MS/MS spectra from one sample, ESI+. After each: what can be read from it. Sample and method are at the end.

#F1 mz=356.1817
100.076	11	C5H10NO+
102.055	10	C4H8NO2+
110.071	5	C5H8N3+
116.071	24	C5H10NO2+
129.102	12	C6H13N2O+
130.086	22	C6H12NO2+
141.102	5	C7H13N2O+
146.081	16	C6H12NO3+
147.113	8	C6H15N2O2+
153.139	34	C9H17N2+
156.077	7	C6H10N3O2+
157.095	9
178.073	20
181.134	33	C10H17N2O+
182.081	5	C9H12NO3+
183.113	79	C9H15N2O2+
195.113	16	C10H15N2O2+
209.092	6	C10H13N2O3+
209.129	45	C11H17N2O2+
211.108	40	C10H15N2O3+
213.123	7	C10H17N2O3+
224.078	100
225.081	5
239.103	94	C11H15N2O4+
240.106	4
241.119	16	C11H17N2O4+
257.111	42
259.129	74	C11H19N2O5+ (C5H7NO lost)
260.132	7
271.038	7
289.048	12
310.177	5	C15H24N3O4+ (CH2O2 lost)
315.064	8
315.095	5
338.172	10	C16H24N3O5+ (H2O lost)
356.182	94	C16H26N3O6+ precursor
Result: Ion C16H26N3O6+, likely [M+H]+ of C16H25N3O6; structure open. (p = 0.98). tR 0.7 min.

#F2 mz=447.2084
100.039	4
100.076	11	C5H10NO+
117.102	4	C5H13N2O+
150.076	6	C5H12NO4+
170.081	3
173.092	3
182.081	3
199.108	33	C9H15N2O3+
217.118	100	C9H17N2O4+
218.122	6
232.082	8	C9H14NO6+
249.108	7	C9H17N2O6+
299.124	17	C13H19N2O6+
316.151	5	C13H22N3O6+
Result: Ion formula probably C18H31N4O9+. (p = 0.72). tR 1.3 min.

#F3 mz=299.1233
100.039	34	C4H6NO2+
101.023	8	C4H5O3+
103.039	17	C4H7O3+
110.071	10
116.071	13	C5H10NO2+
120.081	7	C8H10N+
130.086	7	C6H12NO2+
132.081	24	C9H10N+
136.076	8	C8H10NO+
152.057	11
152.071	12	C8H10NO2+
153.139	18	C9H17N2+
154.086	24	C8H12NO2+
156.077	7
166.086	74	C9H12NO2+
178.086	29	C10H12NO2+
179.090	7
181.097	14	C9H13N2O2+
181.134	14	C10H17N2O+
199.108	100	C9H15N2O3+
200.053	37
200.111	9
201.123	20	C9H17N2O3+ (C4H2O3 lost)
209.129	21	C11H17N2O2+ (C2H2O4 lost)
224.092	9	C11H14NO4+ (C2H5NO2 lost)
234.113	23
235.106	8
252.123	34
253.116	18
253.128	7
253.155	9
255.134	9	C12H19N2O4+ (CO2 lost)
259.112	14
281.113	54	C13H17N2O5+ (H2O lost)
281.149	24
299.123	74	C13H19N2O6+ precursor
Result: Ion formula probably C13H19N2O6+. (p = 0.53). tR 0.7 min.

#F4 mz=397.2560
100.039	2	C4H6NO2+
110.071	3	C5H8N3+
112.087	2	C5H10N3+
116.071	3	C5H10NO2+
120.081	2	C8H10N+
128.071	2	C6H10NO2+
132.066	3	C5H10NO3+
134.081	2	C5H12NO3+
136.076	2	C8H10NO+
142.086	2	C7H12NO2+
147.059	3
156.077	4	C6H10N3O2+
160.097	2	C7H14NO3+
166.086	2	C9H12NO2+
167.154	3	C10H19N2+
173.092	2	C7H13N2O3+
175.119	10	C6H15N4O2+
182.081	2	C9H12NO3+
187.119	3	C7H15N4O2+
195.149	6	C11H19N2O+
213.124	1	C10H17N2O3+
216.087	2
223.144	5	C12H19N2O2+
229.119	2	C10H17N2O4+
239.114	2	C10H15N4O3+
251.103	2	C12H15N2O4+
268.079	9
280.130	3	C13H18N3O4+
298.139	3	C11H18N6O4+•
314.182	19	C13H24N5O4+ (C5H9N lost)
353.182	1
379.162	9
379.245	1	C18H31N6O3+ (H2O lost)
380.131	2
380.230	10	C18H30N5O4+ (NH3 lost)
397.256	100	C18H33N6O4+ precursor
Result: Ion formula probably C18H33N6O4+. (p = 0.76). tR 0.6 min.

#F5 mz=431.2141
100.039	9	C4H6NO2+
100.076	6	C5H10NO+
116.071	16	C5H10NO2+
126.055	5	C6H8NO2+
129.102	7	C6H13N2O+
154.086	9	C8H12NO2+
155.118	4	C8H15N2O+
164.107	5	C10H14NO+
166.086	12	C9H12NO2+
171.113	6	C8H15N2O2+
175.119	5	C6H15N4O2+
181.134	4	C10H17N2O+
183.113	4	C9H15N2O2+
199.108	100	C9H15N2O3+
200.111	7
201.124	5	C9H17N2O3+
211.108	7	C10H15N2O3+
213.087	4	C9H13N2O4+
213.123	4	C10H17N2O3+
217.119	19	C9H17N2O4+
225.124	8	C11H17N2O3+
235.129	4	C9H19N2O5+
238.094	8
251.176	6	C14H23N2O2+
263.139	10	C14H19N2O3+
265.155	4
281.150	29	C14H21N2O4+
296.161	45	C14H22N3O4+
297.164	5
298.140	5	C13H20N3O5+
299.160	17	C14H23N2O5+
314.171	5	C14H24N3O5+
316.151	16	C13H22N3O6+
380.182	7
413.203	26	C18H29N4O7+ (H2O lost)
414.205	4
Result: Ion formula probably C18H31N4O8+. (p = 0.88). tR 0.6 min.

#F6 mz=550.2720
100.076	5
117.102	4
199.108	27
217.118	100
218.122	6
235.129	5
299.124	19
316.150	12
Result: No confident match or formula. tR 1.5 min.

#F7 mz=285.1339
110.071	15	C5H8N3+
116.071	2	C5H10NO2+
120.081	3	C8H10N+
126.091	1	C7H12NO+
127.086	1	C6H11N2O+
138.066	1	C6H8N3O+
143.081	1	C6H11N2O2+
160.097	1
164.985	2
166.061	10	C7H8N3O2+
167.081	1	C8H11N2O2+
173.092	1
183.113	1
194.081	3
197.092	2
197.128	1
211.108	1
212.118	11	C13H14N3+ (C2H3NO2 lost)
213.932	1
239.102	1
239.139	2
240.086	5
240.101	1
240.113	2	C14H14N3O+ (CH3NO lost)
240.133	1
241.118	1
244.951	8
249.087	3
255.134	2
257.140	14	C14H17N4O+ (CO lost)
258.143	1
267.097	2
267.134	2
267.170	1
268.108	7	C15H14N3O2+ (NH3 lost)
285.134	100	C15H17N4O2+ precursor
Result: Tentatively CYCLO(-HIS-PHE), O=C1NC(Cc2cnc[nH]2)C(=O)NC1Cc1ccccc1 or a related isomer (C15H16N4O2, [M+H]+). (p = 0.61). tR 0.8 min.
Candidates, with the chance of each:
61% CYCLO(-HIS-PHE), O=C1NC(Cc2cnc[nH]2)C(=O)NC1Cc1ccccc1 as [M+H]+
7% Phe-his, NC(Cc1ccccc1)C(=O)NC(Cc1cnc[nH]1)C(=O)O as [M+H-H2O]+
32% none of these

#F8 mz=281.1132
100.076	3
116.071	7	C5H10NO2+
120.081	97	C8H10N+
121.084	5
130.065	4
140.071	5	C7H10NO2+
166.086	80	C9H12NO2+
167.090	5
182.081	4	C9H12NO3+ (C4H5NO2 lost)
189.102	8	C11H13N2O+ (C2H4O4 lost)
193.930	3
218.081	8	C12H12NO3+ (CH5NO2 lost)
235.108	100	C12H15N2O3+ (CH2O2 lost)
236.111	9
281.113	22	C13H17N2O5+ precursor
Result: Likely Asp-Phe, NC(CC(=O)O)C(=O)NC(Cc1ccccc1)C(=O)O or a close isomer (C13H16N2O5, [M+H]+). (p = 0.85). tR 1.2 min.
Candidates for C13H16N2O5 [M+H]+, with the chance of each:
30% beta-aspartyl-phenylalanine, NC(CC(=O)NC(Cc1ccccc1)C(=O)O)C(=O)O
15% Asp-Phe, NC(CC(=O)O)C(=O)NC(Cc1ccccc1)C(=O)O
55% none of these

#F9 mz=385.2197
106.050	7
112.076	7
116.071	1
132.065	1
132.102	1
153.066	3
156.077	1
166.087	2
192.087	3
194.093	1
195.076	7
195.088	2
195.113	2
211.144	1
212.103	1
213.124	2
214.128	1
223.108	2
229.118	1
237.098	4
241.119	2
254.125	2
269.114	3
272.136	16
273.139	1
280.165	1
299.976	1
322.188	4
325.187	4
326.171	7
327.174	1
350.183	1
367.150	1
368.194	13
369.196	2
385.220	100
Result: Ranked ion formulas (unconfirmed): C16H29N6O5+ (score 0.84, explains 97%). Top candidate: [M+H]+ of C16H28N6O5. Under C16H29N6O5+: fragment formulas: 368.194 C16H26N5O5+, 350.183 C16H24N5O4+, 326.171 C15H24N3O5+, 325.187 C15H25N4O4+, 322.188 C15H24N5O3+, 280.165 C14H22N3O3+, 272.136 C10H18N5O4+, 254.125 C10H16N5O3+, 241.119 C11H17N2O4+, 237.098 C10H13N4O3+, 229.118 C10H17N2O4+, 223.108 C11H15N2O3+, 213.124 C10H17N2O3+, 212.103 C9H14N3O3+, 211.144 C11H19N2O2+, 195.113 C10H15N2O2+, 195.088 C8H11N4O2+, 195.076 C9H11N2O3+, 194.093 C9H12N3O2+, 192.087 C7H14NO5+, 166.087 C9H12NO2+, 156.077 C6H10N3O2+, 153.066 C7H9N2O2+, 132.102 C6H14NO2+, 132.065 C5H10NO3+, 116.071 C5H10NO2+, 112.076 C6H10NO+, 106.050 C3H8NO3+. Neutral losses: NH3 to 368.194. tR 1.2 min.

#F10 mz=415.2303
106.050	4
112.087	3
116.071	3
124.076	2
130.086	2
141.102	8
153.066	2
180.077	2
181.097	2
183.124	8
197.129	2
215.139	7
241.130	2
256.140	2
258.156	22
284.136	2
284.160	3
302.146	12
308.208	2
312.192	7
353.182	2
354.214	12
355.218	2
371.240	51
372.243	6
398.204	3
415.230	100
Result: Ranked ion formulas (unconfirmed): C17H31N6O6+ (score 0.60, explains 95%). Top candidate: [M+H]+ of C17H30N6O6. Under C17H31N6O6+: fragments: 398.204 C17H28N5O6+, 371.240 C16H31N6O4+, 354.214 C16H28N5O4+, 312.192 C15H26N3O4+, 302.146 C11H20N5O5+, 284.160 C13H22N3O4+, 258.156 C10H20N5O3+, 241.130 C10H17N4O3+, 215.139 C10H19N2O3+, 183.124 C8H15N4O+, 153.066 C7H9N2O2+, 141.102 C7H13N2O+, 116.071 C5H10NO2+, 112.087 C5H10N3+, 106.050 C3H8NO3+. Neutral losses: CO2 to 371.240. tR 1.3 min.

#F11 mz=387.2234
110.096	30	C7H12N+
116.071	12	C5H10NO2+
118.086	5	C5H12NO2+
125.071	3
127.123	24	C7H15N2+
129.102	6	C6H13N2O+
132.065	6	C5H10NO3+
138.091	5	C8H12NO+
154.086	4
155.118	46	C8H15N2O+
167.082	11	C8H11N2O2+
167.118	6	C9H15N2O+
169.097	4
175.119	4
187.108	4
188.070	4
195.113	9	C10H15N2O2+
197.129	5	C10H17N2O2+
199.107	4
212.140	8	C10H18N3O2+
213.123	14	C10H17N2O3+
215.139	13	C10H19N2O3+
227.139	4	C11H19N2O3+
230.150	18	C10H20N3O3+
237.160	4
241.118	5	C11H17N2O4+
244.129	4	C10H18N3O4+
288.155	7	C12H22N3O5+ (C5H9NO lost)
298.176	6	C14H24N3O4+ (C3H7NO2 lost)
300.192	4
325.224	3
326.208	69	C16H28N3O4+ (CH3NO2 lost)
327.210	7
343.234	100	C16H31N4O4+ (CO2 lost)
344.238	14
387.225	34	C17H31N4O6+ precursor
Result: Ion C17H31N4O6+, likely [M+H]+ of C17H30N4O6; structure open. This scan alone may not settle the call. (p = 0.86). tR 1.0 min.

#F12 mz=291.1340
100.076	4	C5H10NO+
112.076	4	C6H10NO+
114.055	3	C5H8NO2+
116.071	4	C5H10NO2+
120.066	4	C4H10NO3+
120.081	6	C8H10N+
128.071	5	C6H10NO2+
130.050	3	C5H8NO3+
130.086	6	C6H12NO2+
144.102	6	C7H14NO2+
146.045	4	C5H8NO4+
146.081	7	C6H12NO3+
148.076	6	C9H10NO+
159.092	4	C10H11N2+
160.076	9	C10H10NO+
174.076	3	C7H12NO4+
181.097	7	C9H13N2O2+
182.081	6	C9H12NO3+
183.113	5	C9H15N2O2+
194.081	10	C10H12NO3+ (C5H7NO lost)
200.092	12	C9H14NO4+ (C6H5N lost)
201.102	4	C12H13N2O+ (C3H6O3 lost)
204.087	3
217.134	3	C13H17N2O+ (C2H2O3 lost)
227.139	12
228.087	8
245.092	21	C13H13N2O3+ (C2H6O lost)
245.150	32
246.097	21
246.134	3
247.110	5
249.085	3
273.123	4	C15H17N2O3+ (H2O lost)
273.145	3
275.139	3
291.134	100	C15H19N2O4+ precursor
Result: Ion C15H19N2O4+, likely [M+H]+ of C15H18N2O4; structure open. (p = 0.82). tR 0.6 min.

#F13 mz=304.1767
100.076	4	C5H10NO+
116.071	2
146.081	7
158.118	3	C8H16NO2+
217.134	4	C13H17N2O+ (C2H5N3O lost)
244.028	7
244.145	7	C14H18N3O+ (CH4N2O lost)
245.129	52	C14H17N2O2+ (CH5N3 lost)
246.132	4
259.166	4
262.155	2
264.132	2
268.028	3
286.038	4
287.150	17	C15H19N4O2+ (NH3 lost)
304.177	100	C15H22N5O2+ precursor
Result: Tentatively N=C(N)NCCCC1NC(=O)C(Cc2ccccc2)NC1=O or a related isomer (C15H21N5O2, [M+H]+). Class: Carboxylic acids and derivatives. (p = 0.64). tR 1.2 min.
Candidates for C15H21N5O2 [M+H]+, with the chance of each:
64% N=C(N)NCCCC1NC(=O)C(Cc2ccccc2)NC1=O
36% none of these

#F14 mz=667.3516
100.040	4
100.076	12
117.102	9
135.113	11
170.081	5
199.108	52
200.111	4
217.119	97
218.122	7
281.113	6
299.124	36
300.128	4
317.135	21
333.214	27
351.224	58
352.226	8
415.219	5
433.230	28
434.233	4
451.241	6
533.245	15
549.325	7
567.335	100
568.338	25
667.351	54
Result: By mass alone: 170.081 C8H12NO3+, 135.113 C5H15N2O2+, 117.102 C5H13N2O+, 100.076 C5H10NO+. tR 1.4 min.

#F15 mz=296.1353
120.081	5	C8H10N+
164.093	100	C7H10N5+
165.055	3
165.097	5
250.144	15
296.135	40	C12H18N5O4+ precursor
Result: Tentatively n6-ethyladenosine, CCNc1ncnc2c1ncn2C1OC(CO)C(O)C1O or a related isomer (C12H17N5O4, [M+H]+). (p = 0.59). tR 1.0 min.
Candidates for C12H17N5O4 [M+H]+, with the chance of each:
30% N6,N6-Dimethyladenosine, CN(C)c1ncnc2c1ncn2C1OC(CO)C(O)C1O
3% n6-ethyladenosine, CCNc1ncnc2c1ncn2C1OC(CO)C(O)C1O
67% none of these

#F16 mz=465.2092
100.076	4	C5H10NO+
112.087	3	C5H10N3+
116.071	15	C5H10NO2+
120.081	3	C8H10N+
132.066	3	C5H10NO3+
134.081	7	C5H12NO3+
136.076	3	C8H10NO+
141.102	14	C7H13N2O+
156.077	4	C6H10N3O2+
166.086	4	C9H12NO2+
181.097	4	C9H13N2O2+
182.081	5	C9H12NO3+
183.124	8	C8H15N4O+
199.108	12	C9H15N2O3+
201.123	5	C9H17N2O3+
215.103	3	C9H15N2O4+
216.087	8	C9H14NO5+
217.119	4	C9H17N2O4+
220.118	3	C9H18NO5+
223.119	3	C10H15N4O2+
233.113	7	C9H17N2O5+
233.150	4	C10H21N2O4+
241.130	4	C10H17N4O3+
247.129	8	C10H19N2O5+
258.156	23	C10H20N5O3+
265.118	13	C13H17N2O4+
284.136	4	C11H18N5O4+
302.146	10	C11H20N5O5+
334.140	3	C16H20N3O5+
362.171	10	C18H24N3O5+
403.162	4	C19H23N4O6+ (CH6N2O lost)
404.193	18	C19H26N5O5+ (CH3NO2 lost)
421.220	56	C19H29N6O5+ (CO2 lost)
422.222	9
448.182	4	C20H26N5O7+ (NH3 lost)
465.210	100	C20H29N6O7+ precursor
Result: Ion C20H29N6O7+, likely [M+H]+ of C20H28N6O7; structure open. (p = 0.89). tR 0.6 min.

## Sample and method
Source: Chitinophaga sp. YR573
Mass spectrometer: Q Exactive
Sample metadata: material: culture supernatant; method: C18 reverse phase, positive mode, Q Exactive; extract: methanol-water (1:1); medium: R2A; strain: Chitinophaga sp. YR573
Dataset: Populus trees 153 microbial isolates
Tags: Populus tree, Plant-microbiome
